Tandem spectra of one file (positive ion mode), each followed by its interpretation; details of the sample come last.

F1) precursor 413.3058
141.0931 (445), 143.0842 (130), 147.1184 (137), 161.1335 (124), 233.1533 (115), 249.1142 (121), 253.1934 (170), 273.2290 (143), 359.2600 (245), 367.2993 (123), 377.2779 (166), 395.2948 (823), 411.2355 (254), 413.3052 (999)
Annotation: The ion is C27H41O3+. A better scan would help confirm this. Observed at 4.1 min.

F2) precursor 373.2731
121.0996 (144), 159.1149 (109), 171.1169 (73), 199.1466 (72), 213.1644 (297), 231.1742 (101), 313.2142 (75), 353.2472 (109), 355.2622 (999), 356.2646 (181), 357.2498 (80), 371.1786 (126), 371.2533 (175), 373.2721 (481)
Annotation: The ion is C24H37O3+. Observed at 4.1 min.

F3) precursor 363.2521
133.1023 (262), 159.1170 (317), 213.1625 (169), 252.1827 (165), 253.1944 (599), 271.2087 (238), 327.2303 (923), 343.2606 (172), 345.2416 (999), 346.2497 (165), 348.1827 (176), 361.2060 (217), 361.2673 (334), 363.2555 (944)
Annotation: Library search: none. Formula candidates: C22H35O4+ (41% of fragment height). Assuming C22H35O4+: peaks explained: 345.2416 C22H33O3+, 327.2303 C22H31O2+, 253.1944 C19H25+, 213.1625 C16H21+, 159.1170 C12H15+. Losses from the precursor: H2O to 345.2416, 2 H2O to 327.2303. Observed at 4.1 min.

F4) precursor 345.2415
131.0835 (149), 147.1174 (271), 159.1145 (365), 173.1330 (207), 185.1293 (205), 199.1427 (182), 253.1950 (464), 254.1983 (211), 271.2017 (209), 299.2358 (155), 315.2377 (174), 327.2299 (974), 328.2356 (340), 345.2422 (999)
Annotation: The ion is C22H33O3+. Observed at 4.0 min.

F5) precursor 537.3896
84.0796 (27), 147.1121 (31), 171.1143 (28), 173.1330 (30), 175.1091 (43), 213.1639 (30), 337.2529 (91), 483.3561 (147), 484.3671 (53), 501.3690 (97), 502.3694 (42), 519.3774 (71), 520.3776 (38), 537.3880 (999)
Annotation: [M+H]+ of C30H52N2O6; a weak lead is Lys-CA, CC(CCC(=O)NC(CCCCN)C(=O)O)C1CCC2C3C(O)CC4CC(O)CCC4(C)C3CC(O)C12C or something close to it. Class: Steroids and steroid derivatives. Observed at 4.0 min.
Fragment ions: 84.0796 C5H10N+ | 147.1121 C6H15N2O2+ | 213.1639 C16H21+ | 483.3561 C30H47N2O3+ | 501.3690 C30H49N2O4+ | 519.3774 C30H51N2O5+ | 537.3880 precursor
Possible structures for C30H52N2O6 [M+H]+ (probability): 0.20 Lys-CA, CC(CCC(=O)NC(CCCCN)C(=O)O)C1CCC2C3C(O)CC4CC(O)CCC4(C)C3CC(O)C12C | 0.06 CC(CCC(=O)C(N)(CCCCN)C(=O)O)C1CCC2C3C(O)CC4CC(O)CCC4(C)C3CC(O)C12C | 0.74 other

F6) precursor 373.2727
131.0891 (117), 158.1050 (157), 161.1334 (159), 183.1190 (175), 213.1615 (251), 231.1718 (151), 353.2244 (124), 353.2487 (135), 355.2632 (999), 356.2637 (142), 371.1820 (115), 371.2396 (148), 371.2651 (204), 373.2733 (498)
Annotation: The ion is C24H37O3+. Observed at 4.1 min.

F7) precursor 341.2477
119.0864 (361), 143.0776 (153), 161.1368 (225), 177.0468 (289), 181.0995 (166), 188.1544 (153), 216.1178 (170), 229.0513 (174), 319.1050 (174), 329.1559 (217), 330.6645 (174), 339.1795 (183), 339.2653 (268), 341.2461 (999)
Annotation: Best ion formula, uncertain: C23H33O2+. A better scan would help confirm this. Some main peaks are unassigned, so the spectrum may be mixed. Observed at 4.0 min.

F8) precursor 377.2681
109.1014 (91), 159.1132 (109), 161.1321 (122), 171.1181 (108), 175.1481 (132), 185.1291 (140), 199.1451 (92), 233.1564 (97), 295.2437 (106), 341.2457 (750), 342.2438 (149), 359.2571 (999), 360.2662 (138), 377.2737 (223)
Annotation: The ion is C23H37O4+. A better scan would help confirm this. Observed at 4.2 min.
Fragment ions: 109.1014 C8H13+ | 161.1321 C12H17+ | 175.1481 C13H19+ | 341.2457 C23H33O2+ | 359.2571 C23H35O3+ | 360.2662 C23H36O3+•

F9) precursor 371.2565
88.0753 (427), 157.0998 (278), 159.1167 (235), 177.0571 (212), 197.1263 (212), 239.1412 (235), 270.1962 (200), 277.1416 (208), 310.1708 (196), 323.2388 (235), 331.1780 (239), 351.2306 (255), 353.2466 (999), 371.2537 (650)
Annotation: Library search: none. No confident formula. Losses from the precursor: H2O to 353.2466. Fragments with one fitting formula: 159.1167 C12H15+, 157.0998 C12H13+, 88.0753 C4H10NO+. Observed at 3.9 min.

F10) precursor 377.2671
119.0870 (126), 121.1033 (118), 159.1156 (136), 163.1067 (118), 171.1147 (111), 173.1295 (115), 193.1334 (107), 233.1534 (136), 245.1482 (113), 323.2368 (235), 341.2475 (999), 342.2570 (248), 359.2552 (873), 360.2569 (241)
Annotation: Likely formula C23H36O4 ([M+H]+, ion C23H37O4+). A better scan would help confirm this. Observed at 3.9 min.
Fragment ions: 159.1156 C12H15+ | 233.1534 C15H21O2+ | 323.2368 C23H31O+ | 341.2475 C23H33O2+ | 359.2552 C23H35O3+
Possible structures for C23H36O4 [M+H]+ (probability): 0.19 CC(=O)C1C(CC(=O)O)CC2C3CCC4CC(O)CCC4(C)C3CCC21C | 0.05 COC(=O)C=CC1CCC2(O)C3CCC4CC(O)CCC4(C)C3CCC12C | 0.03 CC(=O)C1(C)CCC2C3CC(C)(O)C4(O)CC(=O)CCC4(C)C3CCC21C | 0.73 other

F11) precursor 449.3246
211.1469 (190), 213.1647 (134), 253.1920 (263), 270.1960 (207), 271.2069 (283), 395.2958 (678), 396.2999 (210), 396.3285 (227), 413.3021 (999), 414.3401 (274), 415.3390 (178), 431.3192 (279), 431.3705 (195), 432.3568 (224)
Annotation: The ion is C27H45O5+. Observed at 4.2 min.

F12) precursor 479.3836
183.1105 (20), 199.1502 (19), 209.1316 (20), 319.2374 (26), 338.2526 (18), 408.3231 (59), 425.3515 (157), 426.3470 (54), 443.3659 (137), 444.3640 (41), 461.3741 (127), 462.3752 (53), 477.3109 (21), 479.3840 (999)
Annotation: [M+H]+ of C28H50N2O4; probably Putrescine-CA, CC(CCC(=O)NCCCCN)C1CCC2C3C(O)CC4CC(O)CCC4(C)C3CC(O)C12C or a near isomer. Class: Steroids and steroid derivatives. Observed at 4.1 min.
Fragment ions: 209.1316 C16H17+ | 319.2374 C19H31N2O2+ | 408.3231 C28H42NO+ | 425.3515 C28H45N2O+ | 461.3741 C28H49N2O3+ | 479.3840 precursor
Possible structures for C28H50N2O4 [M+H]+ (probability): 0.47 Putrescine-CA, CC(CCC(=O)NCCCCN)C1CCC2C3C(O)CC4CC(O)CCC4(C)C3CC(O)C12C | 0.03 CC(CCC(=O)NCCCCN)C1CCC2C3C(O)C(O)C4CC(O)CCC4(C)C3CCC12C (in silico) | 0.50 other

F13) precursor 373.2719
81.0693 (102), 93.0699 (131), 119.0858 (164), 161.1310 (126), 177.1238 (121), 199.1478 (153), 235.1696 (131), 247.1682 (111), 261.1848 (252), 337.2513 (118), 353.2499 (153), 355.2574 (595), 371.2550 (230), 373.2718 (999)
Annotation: Best ion formula, uncertain: C24H37O3+. Observed at 4.2 min.

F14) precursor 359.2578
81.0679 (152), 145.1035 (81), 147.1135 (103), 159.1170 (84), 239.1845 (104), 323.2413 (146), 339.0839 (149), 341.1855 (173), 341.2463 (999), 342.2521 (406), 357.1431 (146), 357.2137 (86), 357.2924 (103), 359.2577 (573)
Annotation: The ion is C23H35O3+. Observed at 3.9 min.

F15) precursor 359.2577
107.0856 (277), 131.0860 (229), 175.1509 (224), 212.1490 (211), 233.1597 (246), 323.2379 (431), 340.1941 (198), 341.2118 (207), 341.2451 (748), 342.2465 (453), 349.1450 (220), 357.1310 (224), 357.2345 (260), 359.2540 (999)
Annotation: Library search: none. No confident formula. Fragments with one fitting formula: 107.0856 C8H11+. Observed at 4.0 min.

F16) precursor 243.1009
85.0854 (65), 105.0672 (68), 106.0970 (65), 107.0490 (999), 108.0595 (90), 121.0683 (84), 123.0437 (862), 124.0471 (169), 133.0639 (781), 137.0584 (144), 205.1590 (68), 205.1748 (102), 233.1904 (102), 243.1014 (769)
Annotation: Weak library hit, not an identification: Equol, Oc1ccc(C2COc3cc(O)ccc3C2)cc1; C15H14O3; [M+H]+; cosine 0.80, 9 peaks. Formula candidates: C15H15O3+ (43% of fragment height). Assuming C15H15O3+: fragments: 137.0584 C8H9O2+, 133.0639 C9H9O+, 123.0437 C7H7O2+, 107.0490 C7H7O+. Observed at 4.0 min.

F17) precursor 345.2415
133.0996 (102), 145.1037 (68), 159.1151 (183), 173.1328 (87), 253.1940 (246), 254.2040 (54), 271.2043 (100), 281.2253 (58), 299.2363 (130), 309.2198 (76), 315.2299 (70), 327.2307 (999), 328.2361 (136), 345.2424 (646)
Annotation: The ion is C22H33O3+. A better scan would help confirm this. Observed at 4.1 min.
Fragment ions: 173.1328 C13H17+ | 253.1940 C19H25+ | 271.2043 C19H27O+ | 281.2253 C21H29+ | 299.2363 C21H31O+ | 309.2198 C22H29O+ | 315.2299 C21H31O2+ | 327.2307 C22H31O2+ | 345.2424 precursor

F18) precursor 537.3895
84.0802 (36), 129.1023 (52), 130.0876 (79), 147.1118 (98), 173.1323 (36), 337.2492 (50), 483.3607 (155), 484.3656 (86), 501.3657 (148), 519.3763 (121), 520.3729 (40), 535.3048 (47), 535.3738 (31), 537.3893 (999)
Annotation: [M+H]+ of C30H52N2O6; best candidate, uncertain: Lys-CA, CC(CCC(=O)NC(CCCCN)C(=O)O)C1CCC2C3C(O)CC4CC(O)CCC4(C)C3CC(O)C12C. Observed at 4.0 min.

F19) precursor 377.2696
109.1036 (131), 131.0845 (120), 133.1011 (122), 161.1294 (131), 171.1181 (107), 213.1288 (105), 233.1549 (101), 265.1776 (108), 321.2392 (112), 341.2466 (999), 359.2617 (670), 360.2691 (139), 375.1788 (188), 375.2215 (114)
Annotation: The ion is C23H37O4+. A better scan would help confirm this. Observed at 4.0 min.

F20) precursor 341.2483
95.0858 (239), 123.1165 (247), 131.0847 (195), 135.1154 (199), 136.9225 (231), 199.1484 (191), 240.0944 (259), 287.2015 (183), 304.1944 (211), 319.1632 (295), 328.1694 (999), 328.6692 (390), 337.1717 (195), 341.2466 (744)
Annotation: Best ion formula, uncertain: C23H33O2+. A better scan would help confirm this. Some main peaks are unassigned, so the spectrum may be mixed. Observed at 4.0 min.

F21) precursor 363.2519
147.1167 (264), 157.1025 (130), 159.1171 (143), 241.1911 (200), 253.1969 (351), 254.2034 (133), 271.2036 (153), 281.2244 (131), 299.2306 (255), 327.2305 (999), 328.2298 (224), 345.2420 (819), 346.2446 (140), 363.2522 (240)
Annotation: The ion is C22H35O4+. A better scan would help confirm this. Observed at 4.1 min.
Fragment ions: 147.1167 C11H15+ | 159.1171 C12H15+ | 271.2036 C19H27O+ | 281.2244 C21H29+ | 327.2305 C22H31O2+ | 345.2420 C22H33O3+ | 363.2522 precursor
Possible structures for C22H34O4 [M+H]+ (probability): 0.04 CC1C(=O)OC2CC3C4CCC5CC(O)C(O)CC5(C)C4CCC3(C)C21 | 0.03 CC1C(=O)OC2CC3C4CCC5CC(O)CCC5(C)C4CC(O)C3(C)C21 | 0.03 CC1C(=O)OC2CC3C4CC(O)C5CC(O)CCC5(C)C4CCC3(C)C21 | 0.90 other

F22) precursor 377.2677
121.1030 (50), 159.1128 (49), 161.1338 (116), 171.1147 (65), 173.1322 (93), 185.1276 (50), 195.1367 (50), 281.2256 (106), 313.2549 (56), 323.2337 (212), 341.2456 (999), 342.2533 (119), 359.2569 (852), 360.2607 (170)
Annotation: The ion is C23H37O4+. A better scan would help confirm this. Observed at 4.1 min.
Fragment ions: 173.1322 C13H17+ | 195.1367 C12H19O2+ | 281.2256 C21H29+ | 341.2456 C23H33O2+ | 342.2533 C23H34O2+• | 359.2569 C23H35O3+

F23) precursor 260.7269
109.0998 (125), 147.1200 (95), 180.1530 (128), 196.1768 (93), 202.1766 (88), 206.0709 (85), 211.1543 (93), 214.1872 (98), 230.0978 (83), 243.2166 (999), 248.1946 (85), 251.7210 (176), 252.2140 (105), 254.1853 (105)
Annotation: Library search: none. No confident formula. Observed at 4.1 min.

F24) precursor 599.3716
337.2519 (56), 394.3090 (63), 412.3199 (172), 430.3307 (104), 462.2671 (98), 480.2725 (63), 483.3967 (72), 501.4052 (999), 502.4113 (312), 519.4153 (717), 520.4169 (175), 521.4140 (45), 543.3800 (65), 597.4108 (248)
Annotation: Likely formula C31H54N2O7S ([M+H]+, ion C31H55N2O7S+). Observed at 4.0 min.
Fragment ions: 337.2519 C16H37N2O3S+ | 412.3199 C27H42NO2+ | 430.3307 C27H44NO3+ | 483.3967 C28H55N2O2S+ | 501.4052 C31H53N2O3+ | 519.4153 C31H55N2O4+ | 543.3800 C29H55N2O5S+

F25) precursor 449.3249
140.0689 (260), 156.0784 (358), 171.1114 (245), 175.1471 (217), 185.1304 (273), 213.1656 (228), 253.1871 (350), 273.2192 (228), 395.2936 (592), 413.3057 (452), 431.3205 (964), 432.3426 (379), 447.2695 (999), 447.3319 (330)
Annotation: Best ion formula, uncertain: C27H45O5+. Some main peaks are unassigned, so the spectrum may be mixed. Observed at 3.9 min.

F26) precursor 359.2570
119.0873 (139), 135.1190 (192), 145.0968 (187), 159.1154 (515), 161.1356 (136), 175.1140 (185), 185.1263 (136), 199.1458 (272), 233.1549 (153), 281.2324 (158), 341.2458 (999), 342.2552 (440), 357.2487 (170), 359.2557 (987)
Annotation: The ion is C23H35O3+. Observed at 4.2 min.

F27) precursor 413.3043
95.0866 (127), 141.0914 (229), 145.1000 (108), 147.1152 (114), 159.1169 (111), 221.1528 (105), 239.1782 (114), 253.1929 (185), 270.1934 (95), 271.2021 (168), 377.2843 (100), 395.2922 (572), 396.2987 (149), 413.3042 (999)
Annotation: The ion is C27H41O3+. A better scan would help confirm this. Observed at 4.2 min.
Fragment ions: 141.0914 C8H13O2+ | 145.1000 C11H13+ | 159.1169 C12H15+ | 221.1528 C14H21O2+ | 239.1782 C18H23+ | 253.1929 C19H25+ | 377.2843 C27H37O+ | 395.2922 C27H39O2+ | 413.3042 precursor

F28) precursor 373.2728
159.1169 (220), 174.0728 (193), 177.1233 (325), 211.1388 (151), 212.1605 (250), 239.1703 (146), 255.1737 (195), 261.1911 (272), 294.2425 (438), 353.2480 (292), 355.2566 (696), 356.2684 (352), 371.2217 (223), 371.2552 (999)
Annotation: The ion is C24H37O3+. Some main peaks are unassigned, so the spectrum may be mixed. Observed at 4.1 min.

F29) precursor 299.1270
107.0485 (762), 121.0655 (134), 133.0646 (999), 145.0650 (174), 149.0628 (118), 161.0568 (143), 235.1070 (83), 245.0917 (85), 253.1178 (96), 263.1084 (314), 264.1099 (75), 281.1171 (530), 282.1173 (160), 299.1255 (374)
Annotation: [M+H]+ of C18H18O4; a weak lead is Enterolactone, O=C1OCC(Cc2cccc(O)c2)C1Cc1cccc(O)c1 or something close to it. A better scan would help confirm this. Observed at 4.1 min.
Fragment ions: 107.0485 C7H7O+ | 133.0646 C9H9O+ | 145.0650 C10H9O+ | 281.1171 C18H17O3+ | 299.1255 precursor
Possible structures for C18H18O4 [M+H]+ (probability): 0.31 Enterolactone, O=C1OCC(Cc2cccc(O)c2)C1Cc1cccc(O)c1 | 0.08 3,4-bis[(4-hydroxyphenyl)methyl]oxolan-2-one, O=C1OCC(Cc2ccc(O)cc2)C1Cc1ccc(O)cc1 | 0.61 other

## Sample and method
Sample origin: Mus musculus
Mass spectrometer: Bruker impact HD (Q-TOF)
Preparation in this study: Tissue and biofluid extracts analysed by LC-MS/MS on a Bruker impact HD Q-TOF.
Time: embryonic day 17.5
Treatment: saline (vehicle control)
Material: feces
Title: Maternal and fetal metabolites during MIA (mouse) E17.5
Tags: Microbiome, pregnancy, fetomaternal
